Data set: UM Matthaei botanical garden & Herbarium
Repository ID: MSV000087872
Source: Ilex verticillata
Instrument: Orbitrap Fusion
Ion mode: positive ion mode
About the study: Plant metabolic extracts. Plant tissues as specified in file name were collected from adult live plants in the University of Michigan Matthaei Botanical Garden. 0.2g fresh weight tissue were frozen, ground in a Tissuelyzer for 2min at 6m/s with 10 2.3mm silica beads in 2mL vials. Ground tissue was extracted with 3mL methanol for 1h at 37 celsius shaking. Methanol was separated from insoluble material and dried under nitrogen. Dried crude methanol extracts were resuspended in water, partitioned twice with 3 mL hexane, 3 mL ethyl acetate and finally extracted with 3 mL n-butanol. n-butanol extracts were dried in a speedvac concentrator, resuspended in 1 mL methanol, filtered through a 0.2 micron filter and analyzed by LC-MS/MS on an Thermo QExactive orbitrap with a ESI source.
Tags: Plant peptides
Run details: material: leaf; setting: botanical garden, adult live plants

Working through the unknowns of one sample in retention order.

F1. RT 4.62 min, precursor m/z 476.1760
69.034	3
81.034	6	C5H5O+
97.029	1
99.044	6	C5H7O2+
103.054	2
117.055	2
131.049	100	C9H7O+
149.060	4
247.096	2
257.066	2
265.106	2
275.075	3
387.107	1
405.117	14	C20H21O9+
423.128	23	C20H23O10+
Annotation: Ion formula probably C20H30NO12+. A better scan would help confirm this. Estimated probability 0.72.
Structure candidates for C20H26O12 [M+NH4]+, most likely first: COC(=O)c1ccccc1OC1OC(COC(=O)CC(C)(O)CC(=O)O)C(O)C(O)C1O (in silico) (0.07); COC(=O)c1ccc(OC2OC(COC(=O)CC(C)(O)CC(=O)O)C(O)C(O)C2O)cc1 (in silico) (0.05); not listed (0.88)

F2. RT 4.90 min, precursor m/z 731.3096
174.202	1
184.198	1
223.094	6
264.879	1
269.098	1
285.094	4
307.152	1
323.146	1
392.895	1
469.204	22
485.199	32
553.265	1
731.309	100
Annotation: Tentative formulas, best first: C32H52NaO17+ 0.47; C29H51N2O19+ 0.14.

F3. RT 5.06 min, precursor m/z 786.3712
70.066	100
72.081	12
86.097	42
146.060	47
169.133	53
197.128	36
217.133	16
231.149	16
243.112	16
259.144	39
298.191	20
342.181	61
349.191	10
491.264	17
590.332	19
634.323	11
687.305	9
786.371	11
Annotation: By mass alone: 86.097 C5H12N+, 72.081 C4H10N+, 70.066 C4H8N+. Commonly read as 86.097 (leucine or isoleucine immonium), 70.066 (proline immonium), though other structures fit.
